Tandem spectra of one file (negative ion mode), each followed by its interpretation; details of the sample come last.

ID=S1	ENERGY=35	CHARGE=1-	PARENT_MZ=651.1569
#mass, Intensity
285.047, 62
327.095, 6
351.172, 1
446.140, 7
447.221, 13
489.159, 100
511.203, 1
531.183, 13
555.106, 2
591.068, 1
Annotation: Ion formula probably C29H31O17-. A better scan would help confirm this. tR 2303 s.

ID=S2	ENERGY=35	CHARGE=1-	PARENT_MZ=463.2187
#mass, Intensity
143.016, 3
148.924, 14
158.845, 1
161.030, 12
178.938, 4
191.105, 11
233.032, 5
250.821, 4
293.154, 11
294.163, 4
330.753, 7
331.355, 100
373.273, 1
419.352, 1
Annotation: Ion formula probably C21H35O11-. A better scan would help confirm this. Much of the strong signal is not assigned to this ion. tR 2305 s.

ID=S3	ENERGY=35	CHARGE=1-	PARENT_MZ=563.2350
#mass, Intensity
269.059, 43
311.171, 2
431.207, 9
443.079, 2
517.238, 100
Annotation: Ion formula probably C25H39O14-. A better scan would help confirm this. Much of the strong signal is not assigned to this ion. tR 2306 s.

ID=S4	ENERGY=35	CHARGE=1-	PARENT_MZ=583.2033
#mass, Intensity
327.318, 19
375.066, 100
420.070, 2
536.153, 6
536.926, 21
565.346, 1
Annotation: Ion formula probably C27H35O14-. A better scan would help confirm this. Much of the strong signal is not assigned to this ion. tR 2307 s.

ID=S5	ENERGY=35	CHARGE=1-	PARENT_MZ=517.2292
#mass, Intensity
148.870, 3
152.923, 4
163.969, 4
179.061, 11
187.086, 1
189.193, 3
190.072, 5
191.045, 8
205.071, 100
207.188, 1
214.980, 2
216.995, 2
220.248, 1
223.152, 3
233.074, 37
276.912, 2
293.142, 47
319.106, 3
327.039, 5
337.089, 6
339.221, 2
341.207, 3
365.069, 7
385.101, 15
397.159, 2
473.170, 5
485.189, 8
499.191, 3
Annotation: Ion formula probably C24H37O12-. Another ion of the same compound would help confirm this. tR 2308 s.

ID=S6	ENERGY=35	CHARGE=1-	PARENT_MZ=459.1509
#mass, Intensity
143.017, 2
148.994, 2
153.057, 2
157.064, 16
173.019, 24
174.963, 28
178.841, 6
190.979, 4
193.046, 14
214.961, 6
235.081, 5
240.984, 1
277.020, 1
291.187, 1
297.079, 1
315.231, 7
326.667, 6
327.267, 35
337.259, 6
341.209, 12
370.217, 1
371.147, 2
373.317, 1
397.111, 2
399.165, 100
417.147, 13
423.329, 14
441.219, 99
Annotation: Ion formula probably C20H27O12-. A better scan would help confirm this. Much of the strong signal is not assigned to this ion. tR 2313 s.

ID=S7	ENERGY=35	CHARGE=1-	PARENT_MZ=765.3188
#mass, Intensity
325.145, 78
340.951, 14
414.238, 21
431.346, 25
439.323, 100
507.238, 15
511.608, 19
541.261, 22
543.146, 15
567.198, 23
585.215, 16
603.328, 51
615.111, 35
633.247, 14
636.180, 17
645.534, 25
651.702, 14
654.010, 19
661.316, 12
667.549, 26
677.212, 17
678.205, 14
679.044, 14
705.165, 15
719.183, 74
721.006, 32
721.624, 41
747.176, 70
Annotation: Ion formula probably C34H53O19-. A better scan would help confirm this. Much of the strong signal is not assigned to this ion. tR 2317 s.

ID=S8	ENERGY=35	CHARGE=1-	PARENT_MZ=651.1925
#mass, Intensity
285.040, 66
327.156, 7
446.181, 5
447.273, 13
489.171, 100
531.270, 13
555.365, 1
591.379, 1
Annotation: Ion formula probably C30H35O16-. A better scan would help confirm this. Much of the strong signal is not assigned to this ion. tR 2317 s.

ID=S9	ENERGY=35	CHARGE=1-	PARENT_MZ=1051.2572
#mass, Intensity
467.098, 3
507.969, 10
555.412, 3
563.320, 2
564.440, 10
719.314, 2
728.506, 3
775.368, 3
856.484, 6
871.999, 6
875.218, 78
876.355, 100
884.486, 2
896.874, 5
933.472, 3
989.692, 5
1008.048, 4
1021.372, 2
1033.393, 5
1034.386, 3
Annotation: Ion C46H51O28-, likely [M-H]- of C46H52O28; structure open. Much of the strong signal is not assigned to this ion. tR 2324 s.

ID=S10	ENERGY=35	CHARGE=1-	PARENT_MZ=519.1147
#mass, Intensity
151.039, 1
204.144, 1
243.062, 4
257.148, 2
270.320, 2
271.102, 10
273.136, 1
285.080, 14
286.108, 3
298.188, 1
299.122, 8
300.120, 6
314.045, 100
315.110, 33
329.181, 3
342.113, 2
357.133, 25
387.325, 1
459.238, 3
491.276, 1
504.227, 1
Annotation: Ion formula probably C24H23O13-. May be an in-source fragment. tR 2330 s.

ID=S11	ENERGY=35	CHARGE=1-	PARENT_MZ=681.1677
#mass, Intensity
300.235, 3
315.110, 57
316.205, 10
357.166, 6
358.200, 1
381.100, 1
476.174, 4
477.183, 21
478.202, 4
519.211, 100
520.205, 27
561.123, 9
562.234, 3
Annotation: Ion formula probably C30H33O18-. A better scan would help confirm this. Much of the strong signal is not assigned to this ion. tR 2335 s.

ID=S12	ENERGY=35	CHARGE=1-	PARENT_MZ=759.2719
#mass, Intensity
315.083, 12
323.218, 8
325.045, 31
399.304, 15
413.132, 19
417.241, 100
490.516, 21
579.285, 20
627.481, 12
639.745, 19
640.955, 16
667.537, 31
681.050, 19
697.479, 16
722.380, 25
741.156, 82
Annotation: Ion formula probably C34H47O19-. A better scan would help confirm this. Much of the strong signal is not assigned to this ion. tR 2335 s.

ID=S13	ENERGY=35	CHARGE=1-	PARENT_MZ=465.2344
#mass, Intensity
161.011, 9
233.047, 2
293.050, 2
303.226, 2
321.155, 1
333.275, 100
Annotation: Ion formula probably C21H37O11-. Another ion of the same compound would help confirm this. Much of the strong signal is not assigned to this ion. tR 2342 s.

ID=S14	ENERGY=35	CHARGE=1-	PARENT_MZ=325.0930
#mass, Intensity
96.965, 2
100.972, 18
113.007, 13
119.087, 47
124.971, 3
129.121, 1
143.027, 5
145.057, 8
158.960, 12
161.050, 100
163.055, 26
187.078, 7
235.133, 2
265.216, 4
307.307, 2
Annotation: Ion formula probably C15H17O8-. A better scan would help confirm this. Much of the strong signal is not assigned to this ion. tR 2344 s.

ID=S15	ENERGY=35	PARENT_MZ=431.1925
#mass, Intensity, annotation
124.923, 3, 
137.077, 1, 
151.119, 2, 
152.033, 7, 
161.041, 4, 
163.054, 3, 
167.079, 4, 
168.013, 12, 
168.959, 7, 
175.163, 1, 
179.058, 26, 
193.052, 1, 
210.946, 3, 
218.970, 2, 
255.177, 7, 
268.206, 13, 
269.139, 100, C14H21O5-
270.234, 2, 
299.134, 13, C11H23O9-
311.282, 2, 
313.182, 49, 
331.136, 11, 
363.197, 5, 
367.142, 2, 
384.879, 4, 
387.205, 26, 
395.120, 2, 
413.183, 53, C20H29O9-
Annotation: Ion formula probably C20H31O10-. Confidence 0.78. tR 2348 s.

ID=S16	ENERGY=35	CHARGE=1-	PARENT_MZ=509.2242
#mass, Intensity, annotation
347.198, 2, 
463.183, 100, C20H31O12-
Annotation: Ion formula probably C22H37O13-. A better scan would help confirm this. Confidence 0.88. tR 2349 s.

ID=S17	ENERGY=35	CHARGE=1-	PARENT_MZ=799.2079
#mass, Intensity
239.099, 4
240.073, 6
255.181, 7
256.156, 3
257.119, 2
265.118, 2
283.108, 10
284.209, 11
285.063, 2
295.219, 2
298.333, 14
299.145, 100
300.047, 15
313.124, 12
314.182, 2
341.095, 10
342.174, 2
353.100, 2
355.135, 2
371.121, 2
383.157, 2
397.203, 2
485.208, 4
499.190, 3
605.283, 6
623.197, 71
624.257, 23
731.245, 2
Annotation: Ion formula probably C38H39O19-. A better scan would help confirm this. tR 2351 s.

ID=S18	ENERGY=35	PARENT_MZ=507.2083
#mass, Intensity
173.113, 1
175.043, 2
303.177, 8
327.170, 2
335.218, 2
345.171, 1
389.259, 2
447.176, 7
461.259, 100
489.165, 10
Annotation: Ion formula probably C22H35O13-. A better scan would help confirm this. Much of the strong signal is not assigned to this ion. tR 2353 s.

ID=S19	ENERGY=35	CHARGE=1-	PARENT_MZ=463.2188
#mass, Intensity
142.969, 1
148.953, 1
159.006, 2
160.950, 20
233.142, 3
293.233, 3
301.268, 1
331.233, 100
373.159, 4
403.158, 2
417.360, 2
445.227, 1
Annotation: Ion formula probably C21H35O11-. Another ion of the same compound would help confirm this. Much of the strong signal is not assigned to this ion. tR 2353 s.

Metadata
Listed for the study as a whole: Petroselinum crispum, blank sample
Acquired on: LTQ-FT (Thermo Fisher Scientific)
Sample: cultivar: Paramount; organism: Petroselinum crispum; treatment: greenhouse grown, 34S labeled
Title: LC-MS analysis of parsley
